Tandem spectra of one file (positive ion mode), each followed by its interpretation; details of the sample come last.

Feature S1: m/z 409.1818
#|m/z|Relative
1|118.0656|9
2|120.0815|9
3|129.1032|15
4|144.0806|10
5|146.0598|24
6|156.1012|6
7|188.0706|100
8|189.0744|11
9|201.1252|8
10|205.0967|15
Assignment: By mass alone: 120.0815 C8H10N+, 118.0656 C8H8N+. Ranked ion formulas (unconfirmed): C20H29N2O5S+ 0.13. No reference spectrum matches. It comes off at 15.7 min.

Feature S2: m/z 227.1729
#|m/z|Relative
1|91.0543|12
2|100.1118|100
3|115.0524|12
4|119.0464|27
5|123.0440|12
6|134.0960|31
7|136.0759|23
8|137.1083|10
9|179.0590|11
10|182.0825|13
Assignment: By mass alone: 100.1118 C6H14N+. No formula scored well. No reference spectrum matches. It comes off at 16.1 min.

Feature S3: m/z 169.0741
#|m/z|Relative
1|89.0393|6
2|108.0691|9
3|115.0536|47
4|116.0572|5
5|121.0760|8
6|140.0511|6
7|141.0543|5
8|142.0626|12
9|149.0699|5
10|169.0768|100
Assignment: Mass differences fit HCN to 142.0626. By mass alone: 89.0393 C7H5+. No formula scored well. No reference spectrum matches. It comes off at 16.5 min.

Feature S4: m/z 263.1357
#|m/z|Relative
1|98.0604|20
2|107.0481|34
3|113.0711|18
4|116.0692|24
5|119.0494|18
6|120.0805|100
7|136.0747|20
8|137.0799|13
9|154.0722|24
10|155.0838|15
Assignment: By mass alone: 116.0692 C5H10NO2+, 113.0711 C5H9N2O+. No formula scored well. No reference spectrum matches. It comes off at 16.6 min.

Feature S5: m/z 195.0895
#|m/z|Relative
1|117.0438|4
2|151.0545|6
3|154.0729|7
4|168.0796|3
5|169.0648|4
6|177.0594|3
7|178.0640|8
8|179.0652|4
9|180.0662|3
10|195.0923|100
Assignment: No formula scored well. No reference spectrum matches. It comes off at 16.7 min.

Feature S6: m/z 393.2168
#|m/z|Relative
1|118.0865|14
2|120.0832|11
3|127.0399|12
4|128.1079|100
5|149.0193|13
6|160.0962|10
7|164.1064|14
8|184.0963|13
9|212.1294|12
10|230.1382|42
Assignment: By mass alone: 118.0865 C5H12NO2+. No formula scored well. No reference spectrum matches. It comes off at 17.5 min.

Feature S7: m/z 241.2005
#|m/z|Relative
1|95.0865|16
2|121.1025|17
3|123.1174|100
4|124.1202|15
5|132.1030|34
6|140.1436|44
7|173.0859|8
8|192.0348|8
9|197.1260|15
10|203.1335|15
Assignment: By mass alone: 140.1436 C9H18N+, 123.1174 C9H15+, 95.0865 C7H11+. No formula scored well. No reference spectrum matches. It comes off at 18.2 min.

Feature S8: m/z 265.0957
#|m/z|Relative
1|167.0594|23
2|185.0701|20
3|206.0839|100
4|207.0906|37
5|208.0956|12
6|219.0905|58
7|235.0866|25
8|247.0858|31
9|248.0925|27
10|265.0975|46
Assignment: Likely Perlolyrine, OCc1ccc(-c2nccc3c2[nH]c2ccccc23)o1 (C16H12N2O2, [M+H]+). It comes off at 18.2 min.
Structure candidates for C16H12N2O2 [M+H]+, most likely first: Perlolyrine, OCc1ccc(-c2nccc3c2[nH]c2ccccc23)o1, p=0.71; something else, p=0.29
Fragment ions: 167.0594 C11H7N2+ (*c1nccc2c1[nH]c1ccccc12); 185.0701 C11H9N2O+ (C5H4O lost); 207.0906 C14H11N2+ (C2H2O2 lost); 219.0905 C15H11N2+ (CH2O2 lost); 235.0866 C15H11N2O+ (CH2O lost); 247.0858 C16H11N2O+ (H2O lost); 265.0975 precursor

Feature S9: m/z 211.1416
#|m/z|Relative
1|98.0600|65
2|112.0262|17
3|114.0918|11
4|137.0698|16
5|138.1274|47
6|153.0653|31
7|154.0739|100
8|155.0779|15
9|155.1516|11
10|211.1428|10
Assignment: No formula scored well. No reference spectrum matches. It comes off at 18.5 min.

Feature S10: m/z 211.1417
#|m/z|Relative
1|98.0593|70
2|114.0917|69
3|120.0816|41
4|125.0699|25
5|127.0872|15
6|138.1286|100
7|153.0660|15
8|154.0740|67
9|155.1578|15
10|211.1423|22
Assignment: By mass alone: 138.1286 C9H16N+. No formula scored well. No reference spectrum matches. It comes off at 19.1 min.

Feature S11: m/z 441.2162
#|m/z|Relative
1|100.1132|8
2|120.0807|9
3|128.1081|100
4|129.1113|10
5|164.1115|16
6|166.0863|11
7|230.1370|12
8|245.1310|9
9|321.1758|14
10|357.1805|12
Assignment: By mass alone: 100.1132 C6H14N+. No formula scored well. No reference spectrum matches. It comes off at 19.8 min.

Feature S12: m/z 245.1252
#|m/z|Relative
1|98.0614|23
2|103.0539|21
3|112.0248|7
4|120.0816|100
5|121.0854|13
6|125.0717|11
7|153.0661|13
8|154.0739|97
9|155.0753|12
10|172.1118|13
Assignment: By mass alone: 120.0816 C8H10N+, 98.0614 C5H8NO+. Ranked ion formulas (unconfirmed): C9H17N4O4+ 0.26. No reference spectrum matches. It comes off at 19.9 min.

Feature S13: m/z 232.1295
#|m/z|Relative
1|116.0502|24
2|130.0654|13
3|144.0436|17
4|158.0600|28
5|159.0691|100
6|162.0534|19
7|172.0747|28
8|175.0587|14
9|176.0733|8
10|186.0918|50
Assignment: No formula scored well. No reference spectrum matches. It comes off at 23.1 min.

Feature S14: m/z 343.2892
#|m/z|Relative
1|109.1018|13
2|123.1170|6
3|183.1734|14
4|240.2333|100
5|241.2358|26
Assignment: By mass alone: 123.1170 C9H15+, 109.1018 C8H13+. No formula scored well. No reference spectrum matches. It comes off at 25.3 min.

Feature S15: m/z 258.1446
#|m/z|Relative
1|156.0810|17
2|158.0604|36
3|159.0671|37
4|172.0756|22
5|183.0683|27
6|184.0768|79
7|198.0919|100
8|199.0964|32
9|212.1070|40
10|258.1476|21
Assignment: Probably not a sample metabolite as such: calcium adduct ion, CaC14H22N2+. It comes off at 25.3 min.

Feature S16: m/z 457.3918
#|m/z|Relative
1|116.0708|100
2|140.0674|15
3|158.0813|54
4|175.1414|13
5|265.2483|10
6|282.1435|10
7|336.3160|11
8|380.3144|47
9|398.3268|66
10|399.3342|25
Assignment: By mass alone: 116.0708 C5H10NO2+. No formula scored well. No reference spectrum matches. It comes off at 26.5 min.

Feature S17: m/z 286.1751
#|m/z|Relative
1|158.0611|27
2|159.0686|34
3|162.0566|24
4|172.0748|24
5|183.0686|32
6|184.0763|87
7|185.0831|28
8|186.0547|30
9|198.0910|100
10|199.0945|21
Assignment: Ranked ion formulas (unconfirmed): C13H24N3O4+ 0.30. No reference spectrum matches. It comes off at 28.7 min.

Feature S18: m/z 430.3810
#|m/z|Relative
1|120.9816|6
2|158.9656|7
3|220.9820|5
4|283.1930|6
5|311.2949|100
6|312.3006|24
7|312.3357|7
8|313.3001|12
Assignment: Ranked ion formulas (unconfirmed): C27H48N3O+ 0.23. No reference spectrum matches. It comes off at 29.1 min.

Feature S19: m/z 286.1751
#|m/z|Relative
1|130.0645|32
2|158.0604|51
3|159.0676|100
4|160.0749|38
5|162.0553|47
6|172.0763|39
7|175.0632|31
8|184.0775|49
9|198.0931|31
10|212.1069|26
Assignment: No formula scored well. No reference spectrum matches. It comes off at 29.2 min.

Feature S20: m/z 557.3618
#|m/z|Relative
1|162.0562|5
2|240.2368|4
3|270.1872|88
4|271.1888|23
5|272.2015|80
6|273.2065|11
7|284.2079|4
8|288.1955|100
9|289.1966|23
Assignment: Ranked ion formulas (unconfirmed): C32H49N2O6+ 0.15. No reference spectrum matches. It comes off at 29.9 min.

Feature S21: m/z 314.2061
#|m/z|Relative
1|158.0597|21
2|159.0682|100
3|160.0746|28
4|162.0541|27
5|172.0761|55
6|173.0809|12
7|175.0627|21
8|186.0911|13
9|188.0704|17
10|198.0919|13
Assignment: Probably not a sample metabolite as such: calcium adduct ion, CaC18H30N2+. It comes off at 31.4 min.

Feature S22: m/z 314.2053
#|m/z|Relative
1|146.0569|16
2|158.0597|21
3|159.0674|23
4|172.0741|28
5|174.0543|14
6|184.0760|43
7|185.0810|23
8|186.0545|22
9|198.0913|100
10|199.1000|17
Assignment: Probably not a sample metabolite as such: calcium adduct ion, CaC18H30N2+. It comes off at 32.1 min.

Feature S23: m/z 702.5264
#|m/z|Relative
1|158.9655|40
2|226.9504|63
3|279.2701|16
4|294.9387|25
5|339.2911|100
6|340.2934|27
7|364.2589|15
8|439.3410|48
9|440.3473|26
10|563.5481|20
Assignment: No formula scored well. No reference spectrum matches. It comes off at 32.8 min.

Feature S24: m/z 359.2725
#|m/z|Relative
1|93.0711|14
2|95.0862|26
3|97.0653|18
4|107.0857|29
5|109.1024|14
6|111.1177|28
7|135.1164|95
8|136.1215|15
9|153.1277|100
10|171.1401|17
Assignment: By mass alone: 111.1177 C8H15+, 109.1024 C8H13+, 107.0857 C8H11+, 95.0862 C7H11+, 93.0711 C7H9+. Ranked ion formulas (unconfirmed): C22H35N2O2+ 0.33. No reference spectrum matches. It comes off at 34.0 min.

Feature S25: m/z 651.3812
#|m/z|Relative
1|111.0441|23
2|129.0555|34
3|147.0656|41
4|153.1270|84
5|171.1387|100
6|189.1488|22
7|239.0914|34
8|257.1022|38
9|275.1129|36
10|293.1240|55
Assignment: No formula scored well. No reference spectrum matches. It comes off at 34.0 min.

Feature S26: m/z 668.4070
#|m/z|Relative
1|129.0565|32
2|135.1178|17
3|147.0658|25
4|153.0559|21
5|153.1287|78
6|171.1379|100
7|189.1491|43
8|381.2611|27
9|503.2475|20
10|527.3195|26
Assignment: By mass alone: 153.1287 C10H17O+, 135.1178 C10H15+. No formula scored well. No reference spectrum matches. It comes off at 34.1 min.

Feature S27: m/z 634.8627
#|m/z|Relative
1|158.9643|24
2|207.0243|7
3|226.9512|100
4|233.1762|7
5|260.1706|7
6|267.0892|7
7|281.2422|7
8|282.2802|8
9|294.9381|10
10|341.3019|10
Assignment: Likely inorganic or metal-containing ion. This scan alone may not settle the call. It comes off at 35.7 min.

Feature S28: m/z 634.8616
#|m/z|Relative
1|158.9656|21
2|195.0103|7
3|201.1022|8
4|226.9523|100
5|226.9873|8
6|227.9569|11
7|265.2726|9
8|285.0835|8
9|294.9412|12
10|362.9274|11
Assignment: Likely inorganic or metal-containing ion. It comes off at 36.2 min.

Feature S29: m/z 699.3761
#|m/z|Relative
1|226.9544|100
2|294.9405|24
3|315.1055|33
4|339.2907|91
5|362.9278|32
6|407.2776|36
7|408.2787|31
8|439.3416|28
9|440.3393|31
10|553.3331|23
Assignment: Likely siloxane background ion. This scan alone may not settle the call. It comes off at 36.4 min.

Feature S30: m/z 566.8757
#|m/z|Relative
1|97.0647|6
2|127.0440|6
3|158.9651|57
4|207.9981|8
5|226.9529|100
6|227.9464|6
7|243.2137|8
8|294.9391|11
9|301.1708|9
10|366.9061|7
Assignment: Likely inorganic or metal-containing ion. It comes off at 36.6 min.

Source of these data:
Sample origin: Pseudomonas aeruginosa
Instrument: maXis
Preparation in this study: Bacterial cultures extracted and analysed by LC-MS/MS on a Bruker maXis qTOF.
Sample metadata: genotype: wild type; strain: PAO1
Project: Paeruginosa PAO1 - PhzF2 metabolomics
Repository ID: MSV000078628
